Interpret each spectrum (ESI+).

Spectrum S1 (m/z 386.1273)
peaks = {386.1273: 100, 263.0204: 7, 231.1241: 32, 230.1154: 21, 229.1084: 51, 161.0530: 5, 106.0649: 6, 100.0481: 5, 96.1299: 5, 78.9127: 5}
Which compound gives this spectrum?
Ion C18H20N5O3S+, likely [M+H]+ of C18H19N5O3S; structure open. (p = 0.82). Retention time: 5.2 min.
Assigned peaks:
- 106.0649 = C7H8N+
- 229.1084 = C12H13N4O+
- 230.1154 = C12H14N4O+•
- 231.1241 = C12H15N4O+
- 386.1273 = C18H20N5O3S+ (precursor)
Possible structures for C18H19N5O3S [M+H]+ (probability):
- Nc1ccc(S(=O)(=O)Nc2nc3ccccc3nc2N2CCOCC2)cc1 (30%)
- other (70%)

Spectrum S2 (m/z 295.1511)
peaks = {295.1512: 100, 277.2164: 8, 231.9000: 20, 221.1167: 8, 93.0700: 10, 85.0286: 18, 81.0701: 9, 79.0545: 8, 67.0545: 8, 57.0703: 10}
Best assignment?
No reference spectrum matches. No formula scored well. Fragments with one fitting formula: 93.0700 C7H9+, 85.0286 C4H5O2+, 81.0701 C6H9+, 79.0545 C6H7+, 67.0545 C5H7+, 57.0703 C4H9+. Retention time: 5.5 min.

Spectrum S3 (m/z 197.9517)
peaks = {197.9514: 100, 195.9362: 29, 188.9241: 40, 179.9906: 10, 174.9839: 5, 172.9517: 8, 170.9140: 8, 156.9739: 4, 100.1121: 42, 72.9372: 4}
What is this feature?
Reads as inorganic or metal-containing ion. (p = 0.65). Retention time: 0.3 min.

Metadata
Source: Mus musculus
Mass spectrometer: Q Exactive
Preparation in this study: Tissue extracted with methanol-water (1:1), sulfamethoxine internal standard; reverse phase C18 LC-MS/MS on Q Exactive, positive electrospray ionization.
Material: ovary
Sex: female
Method: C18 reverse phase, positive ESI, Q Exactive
Extract: methanol-water (1:1)
Study: ABX 3D Mouse Plates 17-21
Keywords: Antibiotics, mouse models
Accession: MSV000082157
